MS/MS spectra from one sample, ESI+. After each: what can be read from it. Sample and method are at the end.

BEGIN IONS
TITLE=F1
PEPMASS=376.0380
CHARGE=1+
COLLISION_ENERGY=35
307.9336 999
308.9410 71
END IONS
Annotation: Likely inorganic or metal-containing ion. A better scan would help confirm this. It comes off at 19.2 min.

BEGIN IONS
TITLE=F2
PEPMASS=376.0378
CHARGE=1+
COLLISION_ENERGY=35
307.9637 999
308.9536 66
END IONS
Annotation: Likely inorganic or metal-containing ion. A better scan would help confirm this. It comes off at 19.2 min.

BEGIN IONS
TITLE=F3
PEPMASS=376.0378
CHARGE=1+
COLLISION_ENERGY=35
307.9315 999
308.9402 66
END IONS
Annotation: Likely inorganic or metal-containing ion. A better scan would help confirm this. It comes off at 19.3 min.

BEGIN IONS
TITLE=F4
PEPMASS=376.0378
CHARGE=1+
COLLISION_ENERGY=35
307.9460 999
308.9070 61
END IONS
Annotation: Ion formula probably C15H17Cl3N3O2+. A better scan would help confirm this. Much of the strong signal is not assigned to this ion. It comes off at 19.3 min.

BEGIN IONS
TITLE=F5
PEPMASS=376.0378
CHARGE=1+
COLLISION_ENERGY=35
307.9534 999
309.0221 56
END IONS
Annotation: Ion formula probably C15H17Cl3N3O2+. A better scan would help confirm this. Much of the strong signal is not assigned to this ion. It comes off at 19.3 min.

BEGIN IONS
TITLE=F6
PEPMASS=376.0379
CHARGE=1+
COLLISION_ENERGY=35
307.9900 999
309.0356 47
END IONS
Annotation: Likely Prochloraz, CCCN(CCOc1c(Cl)cc(Cl)cc1Cl)C(=O)n1ccnc1 (C15H16Cl3N3O2, [M+H]+). Likely class: Phenol ethers. A better scan would help confirm this. It comes off at 19.4 min.
Chance of each structure for C15H16Cl3N3O2 [M+H]+: Prochloraz, CCCN(CCOc1c(Cl)cc(Cl)cc1Cl)C(=O)n1ccnc1: 76%; something else: 24%

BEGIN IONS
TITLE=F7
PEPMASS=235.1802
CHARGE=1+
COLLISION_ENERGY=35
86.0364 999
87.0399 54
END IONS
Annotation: Ion formula probably C14H23N2O+. Much of the strong signal is not assigned to this ion. It comes off at 19.4 min.

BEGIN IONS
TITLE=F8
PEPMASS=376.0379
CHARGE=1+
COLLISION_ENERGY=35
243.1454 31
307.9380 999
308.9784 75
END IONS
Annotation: Ion formula C15H17Cl3N3O2+; adduct and structure open. A better scan would help confirm this. Much of the strong signal is not assigned to this ion. It comes off at 19.4 min.

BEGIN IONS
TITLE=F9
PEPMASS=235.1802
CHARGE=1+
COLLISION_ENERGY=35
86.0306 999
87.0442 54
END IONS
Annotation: Ion formula probably C14H23N2O+. Much of the strong signal is not assigned to this ion. It comes off at 19.5 min.

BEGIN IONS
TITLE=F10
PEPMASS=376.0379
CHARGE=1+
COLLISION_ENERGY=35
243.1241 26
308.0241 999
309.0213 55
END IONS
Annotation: Likely Prochloraz, CCCN(CCOc1c(Cl)cc(Cl)cc1Cl)C(=O)n1ccnc1 (C15H16Cl3N3O2, [M+H]+). Likely class: Phenol ethers. A better scan would help confirm this. It comes off at 19.5 min.
Chance of each structure for C15H16Cl3N3O2 [M+H]+: Prochloraz, CCCN(CCOc1c(Cl)cc(Cl)cc1Cl)C(=O)n1ccnc1: 76%; something else: 24%
Assigned peaks: 309.0213 C13H16Cl3O2+ loss of C2HN3

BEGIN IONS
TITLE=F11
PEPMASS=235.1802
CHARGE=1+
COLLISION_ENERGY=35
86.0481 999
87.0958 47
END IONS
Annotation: Ion formula probably C14H23N2O+. It comes off at 19.5 min.

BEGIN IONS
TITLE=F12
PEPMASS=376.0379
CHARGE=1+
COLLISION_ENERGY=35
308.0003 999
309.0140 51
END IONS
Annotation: Likely Prochloraz, CCCN(CCOc1c(Cl)cc(Cl)cc1Cl)C(=O)n1ccnc1 (C15H16Cl3N3O2, [M+H]+). It comes off at 19.5 min.
Chance of each structure for C15H16Cl3N3O2 [M+H]+: Prochloraz, CCCN(CCOc1c(Cl)cc(Cl)cc1Cl)C(=O)n1ccnc1: 82%; something else: 18%
Assigned peaks: 308.0003 C12H13Cl3NO2+ (piece *C(=O)N(CCC)CCOc1c(Cl)cc(Cl)cc1Cl)

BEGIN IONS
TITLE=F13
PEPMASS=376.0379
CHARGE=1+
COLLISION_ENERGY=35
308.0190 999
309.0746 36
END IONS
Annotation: Ion formula probably C15H17Cl3N3O2+. A better scan would help confirm this. Much of the strong signal is not assigned to this ion. It comes off at 19.6 min.

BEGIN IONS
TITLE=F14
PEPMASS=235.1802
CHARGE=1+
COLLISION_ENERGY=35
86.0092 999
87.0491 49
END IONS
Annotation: Ion formula probably C14H23N2O+. Much of the strong signal is not assigned to this ion. It comes off at 19.6 min.

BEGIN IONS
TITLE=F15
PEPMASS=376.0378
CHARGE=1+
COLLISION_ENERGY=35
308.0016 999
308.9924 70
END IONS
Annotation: Likely Prochloraz, CCCN(CCOc1c(Cl)cc(Cl)cc1Cl)C(=O)n1ccnc1 (C15H16Cl3N3O2, [M+H]+). Likely class: Phenol ethers. A better scan would help confirm this. It comes off at 19.6 min.
Chance of each structure for C15H16Cl3N3O2 [M+H]+: Prochloraz, CCCN(CCOc1c(Cl)cc(Cl)cc1Cl)C(=O)n1ccnc1: 74%; something else: 26%
Assigned peaks: 308.0016 C12H13Cl3NO2+ (piece *C(=O)N(CCC)CCOc1c(Cl)cc(Cl)cc1Cl)

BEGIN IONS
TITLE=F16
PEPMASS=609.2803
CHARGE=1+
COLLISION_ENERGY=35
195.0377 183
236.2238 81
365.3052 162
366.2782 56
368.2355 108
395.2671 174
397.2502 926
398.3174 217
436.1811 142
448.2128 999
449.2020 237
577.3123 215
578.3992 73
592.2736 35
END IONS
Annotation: Tentatively Reserpine, COC(=O)C1C2CC3c4[nH]c5cc(OC)ccc5c4CCN3CC2CC(OC(=O)c2cc(OC)c(OC)c(OC)c2)C1OC (C33H40N2O9, [M+H]+). A better scan would help confirm this. It comes off at 19.6 min.
Chance of each structure for C33H40N2O9 [M+H]+: Reserpine, COC(=O)C1C2CC3c4[nH]c5cc(OC)ccc5c4CCN3CC2CC(OC(=O)c2cc(OC)c(OC)c(OC)c2)C1OC: 55%; Methoserpidine, COC(=O)C1C2CC3c4[nH]c5ccc(OC)cc5c4CCN3CC2CC(OC(=O)c2cc(OC)c(OC)c(OC)c2)C1OC: 18%; something else: 27%
Assigned peaks: 366.2782 C25H36NO+; 368.2355 C27H30N+; 395.2671 C25H35N2O2+; 448.2128 C27H30NO5+ loss of C6H11NO4

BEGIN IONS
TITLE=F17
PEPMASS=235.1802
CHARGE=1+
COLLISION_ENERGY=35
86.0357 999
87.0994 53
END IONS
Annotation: Ion formula probably C14H23N2O+. Much of the strong signal is not assigned to this ion. It comes off at 19.6 min.

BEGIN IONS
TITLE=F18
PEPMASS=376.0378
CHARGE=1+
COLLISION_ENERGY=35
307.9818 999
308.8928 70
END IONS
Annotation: Ion formula probably C15H17Cl3N3O2+. A better scan would help confirm this. It comes off at 19.6 min.

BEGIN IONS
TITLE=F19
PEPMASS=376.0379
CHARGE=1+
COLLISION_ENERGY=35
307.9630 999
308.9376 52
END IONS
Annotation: Ion formula probably C15H17Cl3N3O2+. A better scan would help confirm this. Much of the strong signal is not assigned to this ion. It comes off at 19.7 min.

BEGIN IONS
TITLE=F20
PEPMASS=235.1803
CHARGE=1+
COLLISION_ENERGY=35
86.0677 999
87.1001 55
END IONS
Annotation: Ion formula probably C14H23N2O+. Much of the strong signal is not assigned to this ion. It comes off at 19.7 min.

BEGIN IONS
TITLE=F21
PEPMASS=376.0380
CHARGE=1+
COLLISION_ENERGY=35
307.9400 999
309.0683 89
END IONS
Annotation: Ion formula probably C15H17Cl3N3O2+. A better scan would help confirm this. Much of the strong signal is not assigned to this ion. It comes off at 19.7 min.

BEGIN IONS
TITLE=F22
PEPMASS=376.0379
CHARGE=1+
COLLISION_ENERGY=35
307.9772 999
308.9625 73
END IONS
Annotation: Likely Prochloraz, CCCN(CCOc1c(Cl)cc(Cl)cc1Cl)C(=O)n1ccnc1 (C15H16Cl3N3O2, [M+H]+). A better scan would help confirm this. It comes off at 19.7 min.
Chance of each structure for C15H16Cl3N3O2 [M+H]+: Prochloraz, CCCN(CCOc1c(Cl)cc(Cl)cc1Cl)C(=O)n1ccnc1: 76%; something else: 24%
Assigned peaks: 307.9772 C10H9Cl3N3O2+ loss of C5H8

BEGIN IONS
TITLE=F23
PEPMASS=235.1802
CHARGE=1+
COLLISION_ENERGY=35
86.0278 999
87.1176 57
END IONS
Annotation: Ion formula probably C14H23N2O+. Much of the strong signal is not assigned to this ion. It comes off at 19.7 min.

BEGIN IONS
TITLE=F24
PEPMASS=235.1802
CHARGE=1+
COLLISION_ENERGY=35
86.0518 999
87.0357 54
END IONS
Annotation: Ion formula probably C14H23N2O+. Much of the strong signal is not assigned to this ion. It comes off at 19.8 min.

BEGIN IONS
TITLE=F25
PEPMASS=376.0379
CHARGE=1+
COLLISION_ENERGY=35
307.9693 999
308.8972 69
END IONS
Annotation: Tentatively Prochloraz, CCCN(CCOc1c(Cl)cc(Cl)cc1Cl)C(=O)n1ccnc1 (C15H16Cl3N3O2, [M+H]+). A better scan would help confirm this. It comes off at 19.8 min.
Chance of each structure for C15H16Cl3N3O2 [M+H]+: Prochloraz, CCCN(CCOc1c(Cl)cc(Cl)cc1Cl)C(=O)n1ccnc1: 66%; something else: 34%

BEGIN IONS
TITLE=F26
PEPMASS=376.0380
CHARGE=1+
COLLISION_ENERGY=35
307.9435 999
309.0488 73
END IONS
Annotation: Ion formula probably C15H17Cl3N3O2+. A better scan would help confirm this. Much of the strong signal is not assigned to this ion. It comes off at 19.8 min.

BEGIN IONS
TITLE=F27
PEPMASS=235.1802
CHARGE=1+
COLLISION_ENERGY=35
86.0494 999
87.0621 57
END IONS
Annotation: Ion formula probably C14H23N2O+. Much of the strong signal is not assigned to this ion. It comes off at 19.9 min.

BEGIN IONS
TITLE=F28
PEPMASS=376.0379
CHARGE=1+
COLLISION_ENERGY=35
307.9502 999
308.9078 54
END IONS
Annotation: Ion formula probably C15H17Cl3N3O2+. A better scan would help confirm this. Much of the strong signal is not assigned to this ion. It comes off at 19.9 min.

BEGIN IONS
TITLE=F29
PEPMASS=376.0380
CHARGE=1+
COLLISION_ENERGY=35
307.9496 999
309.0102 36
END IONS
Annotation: Ion formula probably C15H17Cl3N3O2+. A better scan would help confirm this. Much of the strong signal is not assigned to this ion. It comes off at 19.9 min.

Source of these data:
Study organism: Cucurbita maxima
Acquired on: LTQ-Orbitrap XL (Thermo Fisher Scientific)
Sample metadata: isolate: KDRI2022_SE67_CM0001; tissue: fruit; treatment: boiled; organism: Cucurbita maxima
Data set: LC-MS analysis of boiled squash
